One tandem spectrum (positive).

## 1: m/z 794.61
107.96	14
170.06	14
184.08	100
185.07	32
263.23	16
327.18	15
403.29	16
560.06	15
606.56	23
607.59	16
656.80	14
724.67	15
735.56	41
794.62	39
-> Best ion formula, uncertain: C44H86NNaO7P+. Another ion of the same compound would help confirm this. RT = 7.5 min

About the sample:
Organism: Homo sapiens
Acquired on: maXis
Clinical group: cystic fibrosis
Extract: ethyl acetate then methanol
Method: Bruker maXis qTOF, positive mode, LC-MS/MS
Material: sputum
Data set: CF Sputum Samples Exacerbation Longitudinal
Tags: cystic fibrosis, sputum
